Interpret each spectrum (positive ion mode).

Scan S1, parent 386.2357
67.055 9 C5H7+
81.070 15 C6H9+
93.070 8 C7H9+
95.086 16 C7H11+
107.086 8 C8H11+
109.102 9 C8H13+
121.101 16 C9H13+
126.022 100 C2H8NO3S+
135.117 11 C10H15+
145.101 7 C11H13+
149.132 7 C11H17+
159.117 7 C12H15+
163.148 9 C12H19+
177.164 15 C13H21+
219.211 13 C16H27+
233.226 8 C17H29+
243.211 32 C18H27+
261.221 41
Assignment: A weak lead: FA 18:3 amide of taurine, C20H35NO4S, [M+H]+. RT = 744 s

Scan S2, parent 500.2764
67.055 24 C5H7+
79.055 20 C6H7+
81.070 24 C6H9+
86.097 100 C5H12N+
91.055 20 C7H7+
93.070 31 C7H9+
95.086 24 C7H11+
105.070 14 C8H9+
107.086 18 C8H11+
119.086 21 C9H11+
121.101 17 C9H13+
125.000 25 C2H6O4P+
129.055 17 C6H9O3+
131.086 20 C10H11+
133.101 14 C10H13+
145.101 14 C11H13+
181.026 42 C5H10O5P+
359.258 37 C23H35O3+
Assignment: Tentative composition C25H43NO7P+. RT = 745 s

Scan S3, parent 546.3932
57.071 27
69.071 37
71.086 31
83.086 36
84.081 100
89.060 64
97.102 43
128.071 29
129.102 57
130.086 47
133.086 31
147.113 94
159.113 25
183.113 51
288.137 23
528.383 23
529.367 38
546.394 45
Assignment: Fragments with one fitting formula: 147.113 C6H15N2O2+, 133.086 C6H13O3+, 130.086 C6H12NO2+, 129.102 C6H13N2O+, 128.071 C6H10NO2+, 97.102 C7H13+, 89.060 C4H9O2+, 84.081 C5H10N+, 83.086 C6H11+, 71.086 C5H11+, 69.071 C5H9+. No formula scored well. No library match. RT = 751 s

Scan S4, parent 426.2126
81.071 21 C6H9+
119.086 17 C9H11+
123.989 19 C2H6NOS2+
131.086 21 C10H11+
135.117 19 C10H15+
141.999 100 C2H8NO2S2+
145.101 19 C11H13+
147.117 17 C11H15+
159.117 17 C12H15+
161.133 19 C12H17+
173.132 23 C13H17+
187.148 21 C14H19+
201.164 34 C15H21+
243.211 17 C18H27+
267.211 40 C20H27+
285.221 60 C20H29O+
285.242 49 C17H33O3+
426.213 18 C22H36NO3S2+ (precursor)
Assignment: Tentative composition C22H36NO3S2+. RT = 751 s

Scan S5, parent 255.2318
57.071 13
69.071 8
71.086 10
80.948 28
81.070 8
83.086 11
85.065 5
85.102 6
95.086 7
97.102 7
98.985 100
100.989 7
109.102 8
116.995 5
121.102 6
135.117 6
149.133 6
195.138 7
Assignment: The ion is C16H31O2+. Some main peaks are unassigned, so the spectrum may be mixed. RT = 751 s

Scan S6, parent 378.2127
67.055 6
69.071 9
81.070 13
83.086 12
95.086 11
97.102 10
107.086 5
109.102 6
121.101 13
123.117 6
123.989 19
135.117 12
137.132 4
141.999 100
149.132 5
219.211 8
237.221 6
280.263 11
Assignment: Fragments with one fitting formula: 149.132 C11H17+, 135.117 C10H15+, 123.117 C9H15+, 121.101 C9H13+, 109.102 C8H13+, 97.102 C7H13+, 95.086 C7H11+, 83.086 C6H11+, 81.070 C6H9+, 69.071 C5H9+, 67.055 C5H7+. No formula scored well. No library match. RT = 754 s

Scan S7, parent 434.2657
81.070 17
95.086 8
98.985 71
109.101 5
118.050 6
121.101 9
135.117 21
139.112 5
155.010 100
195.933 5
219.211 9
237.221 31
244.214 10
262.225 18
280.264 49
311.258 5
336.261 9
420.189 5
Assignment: Fragments with one fitting formula: 135.117 C10H15+, 121.101 C9H13+, 118.050 C4H8NO3+, 109.101 C8H13+, 95.086 C7H11+, 81.070 C6H9+. No formula scored well. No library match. RT = 755 s

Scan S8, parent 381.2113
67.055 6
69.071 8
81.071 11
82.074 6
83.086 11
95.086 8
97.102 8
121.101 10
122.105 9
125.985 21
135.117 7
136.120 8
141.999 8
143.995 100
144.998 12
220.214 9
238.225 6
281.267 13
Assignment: Fragments with one fitting formula: 135.117 C10H15+, 121.101 C9H13+, 97.102 C7H13+, 95.086 C7H11+, 83.086 C6H11+, 81.071 C6H9+, 69.071 C5H9+, 67.055 C5H7+. No formula scored well. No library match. RT = 758 s

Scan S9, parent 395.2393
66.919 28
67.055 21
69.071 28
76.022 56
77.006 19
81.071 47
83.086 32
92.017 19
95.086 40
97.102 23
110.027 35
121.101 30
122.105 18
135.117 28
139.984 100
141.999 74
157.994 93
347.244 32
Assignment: Fragments with one fitting formula: 135.117 C10H15+, 121.101 C9H13+, 97.102 C7H13+, 95.086 C7H11+, 83.086 C6H11+, 81.071 C6H9+, 69.071 C5H9+, 67.055 C5H7+. No formula scored well. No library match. RT = 758 s

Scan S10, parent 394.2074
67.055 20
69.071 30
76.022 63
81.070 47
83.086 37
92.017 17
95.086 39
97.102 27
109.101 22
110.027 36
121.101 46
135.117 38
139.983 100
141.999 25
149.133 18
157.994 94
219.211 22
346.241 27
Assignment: Fragments with one fitting formula: 149.133 C11H17+, 135.117 C10H15+, 121.101 C9H13+, 109.101 C8H13+, 97.102 C7H13+, 95.086 C7H11+, 83.086 C6H11+, 81.070 C6H9+, 69.071 C5H9+, 67.055 C5H7+. No formula scored well. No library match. RT = 758 s

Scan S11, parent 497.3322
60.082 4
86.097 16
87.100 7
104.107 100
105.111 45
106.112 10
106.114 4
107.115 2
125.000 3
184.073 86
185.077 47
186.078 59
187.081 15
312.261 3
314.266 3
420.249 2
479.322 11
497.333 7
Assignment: Fragments with one fitting formula: 104.107 C5H14NO+, 86.097 C5H12N+. No formula scored well. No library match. RT = 761 s

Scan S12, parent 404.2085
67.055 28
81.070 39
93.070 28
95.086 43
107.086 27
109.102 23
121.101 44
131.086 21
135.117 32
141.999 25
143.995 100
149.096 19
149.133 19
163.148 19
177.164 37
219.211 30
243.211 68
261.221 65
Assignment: Fragments with one fitting formula: 163.148 C12H19+, 149.133 C11H17+, 149.096 C10H13O+, 135.117 C10H15+, 131.086 C10H11+, 121.101 C9H13+, 109.102 C8H13+, 107.086 C8H11+, 95.086 C7H11+, 93.070 C7H9+, 81.070 C6H9+, 67.055 C5H7+. No formula scored well. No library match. RT = 764 s

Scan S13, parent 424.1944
60.081 1
85.029 12 C4H5O2+
98.060 1
122.058 1
146.955 6 C2H4NaO2S2+
163.981 100
283.204 1
304.263 27 C20H34NO+
326.245 3
424.196 18 C20H35NNaO3S2+ (precursor)
Assignment: Tentative composition C20H35NNaO3S2+. Another ion of the same compound would help confirm this. RT = 764 s

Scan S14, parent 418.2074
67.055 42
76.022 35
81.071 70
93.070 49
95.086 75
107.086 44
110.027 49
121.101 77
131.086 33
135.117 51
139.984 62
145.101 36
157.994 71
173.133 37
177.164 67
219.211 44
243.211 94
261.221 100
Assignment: Ranked ion formulas (unconfirmed): C19H32NO9+ 0.88. The first would be C19H28O9 as [M+NH4]+. Assuming C19H32NO9+: main product ions: 243.211 C18H27+, 219.211 C16H27+, 177.164 C13H21+, 173.133 C13H17+, 157.994 CH4NO8+, 145.101 C11H13+, 135.117 C10H15+, 131.086 C10H11+, 121.101 C9H13+, 107.086 C8H11+, 95.086 C7H11+, 93.070 C7H9+, 81.071 C6H9+, 67.055 C5H7+. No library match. RT = 764 s

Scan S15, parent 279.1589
57.071 9 C4H9+
59.050 3
67.055 8 C5H7+
69.071 2
81.070 13 C6H9+
95.086 13 C7H11+
107.086 3
109.102 7 C8H13+
121.101 4 C9H13+
123.117 2
135.117 4 C10H15+
137.132 2
149.023 100 C8H5O3+
159.117 3
163.112 2
167.034 2
181.122 2
223.075 4
Assignment: Ion C16H23O4+, likely [M+H]+ of C16H22O4; structure open. Likely class: Benzene and substituted derivatives. RT = 767 s.
Ranked candidates for C16H22O4 [M+H]+: Dibutyl phthalate, CCCCOC(=O)c1ccccc1C(=O)OCCCC 0.30 | Diisobutyl phthalate, CC(C)COC(=O)c1ccccc1C(=O)OCC(C)C 0.06 | not listed 0.64

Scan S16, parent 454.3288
60.082 3
62.061 5 C2H8NO+
71.086 1
75.045 2
86.097 7 C5H12N+
104.107 100 C5H14NO+
125.000 3
155.010 1
184.073 14 C5H15NO4P+
282.270 1
311.258 8
312.261 5
313.264 22
454.329 7 C22H49NO6P+ (precursor)
Assignment: Probably LPC O-14:0, C22H48NO6P, as [M+H]+. RT = 770 s

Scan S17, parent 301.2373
57.071 14 C4H9+
67.055 18 C5H7+
69.071 36 C5H9+
81.071 29 C6H9+
83.086 25 C6H11+
93.070 18 C7H9+
95.086 37 C7H11+
97.065 20 C6H9O+
97.102 22 C7H13+
107.086 30 C8H11+
109.102 55 C8H13+
121.101 82 C9H13+
123.117 15 C9H15+
135.117 58 C10H15+
149.133 16 C11H17+
191.179 100 C14H23+
209.190 27 C14H25O+ loss of C3H8O3
240.232 28
Assignment: A weak lead: MG 14:1, C17H32O4, [M+H]+. RT = 771 s

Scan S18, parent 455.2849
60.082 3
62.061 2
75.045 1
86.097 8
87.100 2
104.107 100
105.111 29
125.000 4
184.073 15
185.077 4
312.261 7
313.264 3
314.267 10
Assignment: Fragments with one fitting formula: 104.107 C5H14NO+, 86.097 C5H12N+. No formula scored well. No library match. RT = 771 s

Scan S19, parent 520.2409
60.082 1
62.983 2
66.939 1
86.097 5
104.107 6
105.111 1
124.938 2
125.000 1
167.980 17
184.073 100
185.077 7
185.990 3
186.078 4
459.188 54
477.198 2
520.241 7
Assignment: Fragments with one fitting formula: 104.107 C5H14NO+, 86.097 C5H12N+. No formula scored well. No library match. RT = 774 s

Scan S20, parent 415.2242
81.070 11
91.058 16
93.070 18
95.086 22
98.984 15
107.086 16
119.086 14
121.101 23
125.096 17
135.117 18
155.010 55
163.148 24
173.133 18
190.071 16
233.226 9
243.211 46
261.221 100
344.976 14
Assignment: Ranked ion formulas (unconfirmed): C21H36O6P+ 0.71; C26H32NaO3+ 0.09. The first would be C21H35O6P as [M+H]+. Assuming C21H36O6P+: fragment formulas: 261.221 C18H29O+, 243.211 C18H27+, 233.226 C17H29+, 173.133 C13H17+, 163.148 C12H19+, 155.010 C3H8O5P+, 135.117 C10H15+, 125.096 C8H13O+, 121.101 C9H13+, 119.086 C9H11+, 107.086 C8H11+, 98.984 H4O4P+, 95.086 C7H11+, 93.070 C7H9+, 81.070 C6H9+. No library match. RT = 777 s

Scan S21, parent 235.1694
57.071 8 C4H9+
67.055 3 C5H7+
69.071 5 C5H9+
81.070 6 C6H9+
95.086 9 C7H11+
97.102 3 C7H13+
109.102 7 C8H13+
119.086 3 C9H11+
121.101 6 C9H13+
123.117 5 C9H15+
133.101 5 C10H13+
135.117 6 C10H15+
137.096 3 C9H13O+ loss of C6H10O
147.117 4 C11H15+ loss of C4H8O2
161.132 5 C12H17+ loss of C3H6O2
179.107 14 C11H15O2+ loss of C4H8
217.195 18
235.169 100 C15H23O2+ (precursor)
Assignment: Ion C15H23O2+, likely [M+H]+ of C15H22O2; structure open. RT = 778 s.
Ranked candidates for C15H22O2 [M+H]+: 3,5-Ditert-butyl-4-hydroxybenzaldehyde, CC(C)(C)c1cc(C=O)cc(C(C)(C)C)c1O 0.22 | 3,5-Di-tert-butylsalicylaldehyde, CC(C)(C)c1cc(C=O)c(O)c(C(C)(C)C)c1 0.13 | 3,5-Di-tert-butylbenzoic acid, CC(C)(C)c1cc(C(=O)O)cc(C(C)(C)C)c1 0.04 | not listed 0.61

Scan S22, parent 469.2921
57.071 7 C4H9+
67.055 4
69.071 11 C5H9+
71.086 3
75.045 21 C3H7O2+
81.070 6 C6H9+
83.086 13 C6H11+
89.060 11 C4H9O2+
95.086 9 C7H11+
96.890 3
97.102 15 C7H13+
98.985 100 H4O4P+
109.102 6 C8H13+
111.117 6 C8H15+
123.117 3
133.086 3
155.010 9 C3H8O5P+
173.021 50 C3H10O6P+
Assignment: A weak lead: LPG O-16:1, C22H45O8P, [M+H]+. RT = 781 s

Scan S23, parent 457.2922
52.918 1
57.034 5 C3H5O+
57.071 13 C4H9+
69.070 1
71.086 17 C5H11+
75.045 50 C3H7O2+
85.102 12 C6H13+
89.060 2
97.101 1
98.985 100 H4O4P+
99.117 1
116.995 2
134.923 1
155.010 7 C3H8O5P+
173.021 47 C3H10O6P+
239.234 1
Assignment: Probably LPG O-15:0, C21H45O8P, as [M+H]+. RT = 784 s

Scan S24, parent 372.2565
66.990 6
73.047 29
74.047 5
80.948 9
81.070 7 C6H9+
91.058 87 C4H11S+
92.017 59 C2H6NOS+
92.057 14
92.061 10
98.985 14
110.027 100 C2H8NO2S+
174.992 11
285.009 27
286.009 55
292.263 7 C19H34NO+ loss of CH4O2S
300.062 5
304.020 6
356.070 11
Assignment: Tentative composition C20H38NO3S+. RT = 784 s

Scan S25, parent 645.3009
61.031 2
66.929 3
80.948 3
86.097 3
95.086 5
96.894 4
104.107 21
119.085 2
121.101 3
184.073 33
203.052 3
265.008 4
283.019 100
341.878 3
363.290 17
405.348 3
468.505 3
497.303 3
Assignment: Fragments with one fitting formula: 104.107 C5H14NO+, 95.086 C7H11+. Ranked ion formulas (unconfirmed): C33H45N2O11+ 0.15. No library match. RT = 793 s

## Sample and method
Organism listed for the study: Bathymodiolus antarcticus|1684310
Acquired on: Q Exactive
Preparation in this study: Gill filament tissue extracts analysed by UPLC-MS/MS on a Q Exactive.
Material: gill filament
Dataset: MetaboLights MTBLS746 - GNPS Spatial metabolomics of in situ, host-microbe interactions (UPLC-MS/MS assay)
